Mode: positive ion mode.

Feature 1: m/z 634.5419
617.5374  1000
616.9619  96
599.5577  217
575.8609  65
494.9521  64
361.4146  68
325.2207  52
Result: Likely inorganic or metal-containing ion. It comes off at 0.5 min.

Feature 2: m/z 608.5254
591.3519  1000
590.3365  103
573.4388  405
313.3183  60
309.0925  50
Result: Ion formula C35H71NNaO5+; adduct and structure open. Another ion of the same compound would help confirm this. Some main peaks are unassigned, so the spectrum may be mixed. It comes off at 0.7 min.

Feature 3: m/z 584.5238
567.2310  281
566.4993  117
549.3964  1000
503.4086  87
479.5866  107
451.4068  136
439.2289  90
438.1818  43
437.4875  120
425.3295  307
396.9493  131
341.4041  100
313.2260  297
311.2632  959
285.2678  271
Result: Ion formula probably C35H70NO5+. Some main peaks are unassigned, so the spectrum may be mixed. It comes off at 0.8 min.

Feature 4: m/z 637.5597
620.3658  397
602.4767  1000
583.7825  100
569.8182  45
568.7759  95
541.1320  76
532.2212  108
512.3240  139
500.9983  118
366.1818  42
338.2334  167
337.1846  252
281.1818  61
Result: Ion formula probably C39H74NO5+. The selected precursor is its M+1 isotope peak. It comes off at 2.1 min.

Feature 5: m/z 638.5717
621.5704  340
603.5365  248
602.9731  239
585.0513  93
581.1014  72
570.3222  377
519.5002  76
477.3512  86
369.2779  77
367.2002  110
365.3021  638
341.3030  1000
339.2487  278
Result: Ion formula probably C39H76NO5+. It comes off at 3.2 min.
Peaks: 341.3030 = C21H41O3+; 365.3021 = C23H41O3+; 603.5365 = C39H71O4+

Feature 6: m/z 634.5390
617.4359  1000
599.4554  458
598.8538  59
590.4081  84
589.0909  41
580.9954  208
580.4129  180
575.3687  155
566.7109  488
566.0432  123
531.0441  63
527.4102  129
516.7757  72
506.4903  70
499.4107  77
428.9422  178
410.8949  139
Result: Ion formula probably C37H73NNaO5+. Another ion of the same compound would help confirm this. Some main peaks are unassigned, so the spectrum may be mixed. It comes off at 3.6 min.

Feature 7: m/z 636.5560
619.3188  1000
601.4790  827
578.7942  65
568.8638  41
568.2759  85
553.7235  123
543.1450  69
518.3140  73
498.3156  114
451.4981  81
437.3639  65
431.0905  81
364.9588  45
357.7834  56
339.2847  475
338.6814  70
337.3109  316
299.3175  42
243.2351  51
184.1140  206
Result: Ion formula probably C39H74NO5+. Some main peaks are unassigned, so the spectrum may be mixed. It comes off at 3.8 min.

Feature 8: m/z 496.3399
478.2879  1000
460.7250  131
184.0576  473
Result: Ion formula probably C24H51NO7P+. Some main peaks are unassigned, so the spectrum may be mixed. It comes off at 4.4 min.

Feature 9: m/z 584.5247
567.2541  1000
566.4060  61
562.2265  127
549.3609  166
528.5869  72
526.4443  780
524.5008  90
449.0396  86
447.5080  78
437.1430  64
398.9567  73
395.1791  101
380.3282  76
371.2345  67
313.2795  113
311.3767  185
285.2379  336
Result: Ion formula probably C35H70NO5+. Some main peaks are unassigned, so the spectrum may be mixed. It comes off at 4.7 min.

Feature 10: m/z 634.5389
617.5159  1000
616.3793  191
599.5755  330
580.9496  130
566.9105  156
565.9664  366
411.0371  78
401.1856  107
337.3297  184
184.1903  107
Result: Ion formula probably C37H73NNaO5+. Another ion of the same compound would help confirm this. Some main peaks are unassigned, so the spectrum may be mixed. It comes off at 5.5 min.

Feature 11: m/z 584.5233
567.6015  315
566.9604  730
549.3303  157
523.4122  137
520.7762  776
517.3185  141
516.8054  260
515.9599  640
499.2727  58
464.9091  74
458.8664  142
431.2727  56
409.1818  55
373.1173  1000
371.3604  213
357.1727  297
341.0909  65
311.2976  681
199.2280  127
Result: Ion formula probably C35H70NO5+. A better scan would help confirm this. Some main peaks are unassigned, so the spectrum may be mixed. It comes off at 5.9 min.

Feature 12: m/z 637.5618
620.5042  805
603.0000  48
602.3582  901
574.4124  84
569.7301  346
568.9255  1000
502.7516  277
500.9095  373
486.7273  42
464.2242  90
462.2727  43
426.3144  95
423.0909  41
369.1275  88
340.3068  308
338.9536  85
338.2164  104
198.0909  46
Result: Ion formula probably C39H74NO5+. The selected precursor is its M+1 isotope peak. It comes off at 7.6 min.

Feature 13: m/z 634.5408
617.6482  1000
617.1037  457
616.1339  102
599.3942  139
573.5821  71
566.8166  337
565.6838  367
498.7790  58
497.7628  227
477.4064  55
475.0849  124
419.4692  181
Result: Ion formula probably C37H73NNaO5+. Another ion of the same compound would help confirm this. Some main peaks are unassigned, so the spectrum may be mixed. It comes off at 7.8 min.

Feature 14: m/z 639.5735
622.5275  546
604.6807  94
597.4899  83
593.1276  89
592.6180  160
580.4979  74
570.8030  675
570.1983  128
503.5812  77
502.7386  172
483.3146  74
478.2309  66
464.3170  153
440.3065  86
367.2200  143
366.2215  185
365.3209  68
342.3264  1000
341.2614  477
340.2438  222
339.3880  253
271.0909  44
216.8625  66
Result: Ion formula probably C39H76NO5+. The selected precursor is its M+1 isotope peak. It comes off at 8.0 min.

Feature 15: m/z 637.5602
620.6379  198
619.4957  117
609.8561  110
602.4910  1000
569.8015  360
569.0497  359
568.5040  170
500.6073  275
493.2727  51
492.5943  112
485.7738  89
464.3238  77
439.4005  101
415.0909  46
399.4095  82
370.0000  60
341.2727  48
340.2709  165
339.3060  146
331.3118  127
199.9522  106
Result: Ion formula probably C39H74NO5+. The selected precursor is its M+1 isotope peak. It comes off at 8.7 min.

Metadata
Sample origin: Mus musculus
Mass spectrometer: LTQ-FT Thermo Scientific
Preparation in this study: Lipid droplets isolated from mouse liver, lipids extracted, diluted 1:50 for TG and 1:3 for phospholipids; reverse-phase C18 UHPLC (Hypersil GOLD) with positive ESI on LTQ-FT Ultra.
Run details: treatment: fasted, normal chow diet; genotype: wild type; method: TG positive mode LC-MS, LTQ ion trap; material: hepatocyte lipid droplets
Study: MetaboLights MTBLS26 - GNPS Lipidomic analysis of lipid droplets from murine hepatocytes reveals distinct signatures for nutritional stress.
